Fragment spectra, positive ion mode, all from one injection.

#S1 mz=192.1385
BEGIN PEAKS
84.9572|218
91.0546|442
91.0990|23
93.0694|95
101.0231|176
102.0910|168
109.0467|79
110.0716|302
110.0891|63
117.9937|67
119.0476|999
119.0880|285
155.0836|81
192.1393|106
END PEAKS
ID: The ion is C12H18NO+. Much of the strong signal is not assigned to this ion. Retention 15.7 min.

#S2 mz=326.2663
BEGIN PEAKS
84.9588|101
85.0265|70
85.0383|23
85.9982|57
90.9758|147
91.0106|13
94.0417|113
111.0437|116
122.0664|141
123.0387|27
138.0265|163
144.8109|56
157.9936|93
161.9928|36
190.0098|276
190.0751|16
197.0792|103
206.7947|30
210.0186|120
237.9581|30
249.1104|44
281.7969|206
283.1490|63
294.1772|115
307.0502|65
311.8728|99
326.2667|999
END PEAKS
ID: The ion is C17H37NNaO3+. Another ion of the same compound would help confirm this. Much of the strong signal is not assigned to this ion. Retention 15.6 min.

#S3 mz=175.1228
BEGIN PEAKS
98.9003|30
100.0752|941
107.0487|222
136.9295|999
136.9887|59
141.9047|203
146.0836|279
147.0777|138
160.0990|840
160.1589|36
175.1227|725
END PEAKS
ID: Ion formula probably C11H15N2+. A better scan would help confirm this. Much of the strong signal is not assigned to this ion. Retention 15.7 min.

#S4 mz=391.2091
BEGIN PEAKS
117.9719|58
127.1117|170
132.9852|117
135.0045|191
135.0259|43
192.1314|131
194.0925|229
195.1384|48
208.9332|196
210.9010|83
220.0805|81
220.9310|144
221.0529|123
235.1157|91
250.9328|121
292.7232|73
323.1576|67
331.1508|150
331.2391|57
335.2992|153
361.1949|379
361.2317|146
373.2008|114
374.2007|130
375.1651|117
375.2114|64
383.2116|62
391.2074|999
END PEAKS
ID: Ion formula probably C20H32NaO6+. Retention 15.8 min.

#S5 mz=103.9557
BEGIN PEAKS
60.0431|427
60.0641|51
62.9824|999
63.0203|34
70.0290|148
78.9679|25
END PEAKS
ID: Likely inorganic or metal-containing ion. A better scan would help confirm this. Estimated probability 0.78. Retention 15.8 min.

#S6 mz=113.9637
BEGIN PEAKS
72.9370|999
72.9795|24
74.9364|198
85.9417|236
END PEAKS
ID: Likely inorganic or metal-containing ion. Estimated probability 0.65. Retention 15.8 min.

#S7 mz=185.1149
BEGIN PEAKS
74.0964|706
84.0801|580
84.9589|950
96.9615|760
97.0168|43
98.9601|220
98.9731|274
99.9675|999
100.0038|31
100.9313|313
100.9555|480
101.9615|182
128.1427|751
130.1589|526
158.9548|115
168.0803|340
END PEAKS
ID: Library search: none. No confident formula. Small ions: 74.0964 C4H12N+. Retention 15.6 min.

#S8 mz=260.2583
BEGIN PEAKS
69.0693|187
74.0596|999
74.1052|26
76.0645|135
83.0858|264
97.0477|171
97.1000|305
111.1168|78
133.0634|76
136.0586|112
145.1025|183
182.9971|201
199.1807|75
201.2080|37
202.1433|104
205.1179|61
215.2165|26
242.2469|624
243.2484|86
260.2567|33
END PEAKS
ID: Ion C15H34NO2+, likely [M+H]+ of C15H33NO2; structure open. Estimated probability 0.77. Retention 15.7 min.
Peak formulas, by exact mass: m/z 69.0693 C5H9+; m/z 74.0596 C3H8NO+; m/z 83.0858 C6H11+; m/z 111.1168 C8H15+; m/z 242.2469 C15H32NO+; m/z 260.2567 precursor

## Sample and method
Organism or sample type: Homo sapiens
Instrument: 6540 Q-TOF LC/MS
Material: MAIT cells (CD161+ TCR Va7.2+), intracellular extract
Treatment: IL-12/IL-18 plus anti-CD3/CD28
Time: 16 h
Dataset: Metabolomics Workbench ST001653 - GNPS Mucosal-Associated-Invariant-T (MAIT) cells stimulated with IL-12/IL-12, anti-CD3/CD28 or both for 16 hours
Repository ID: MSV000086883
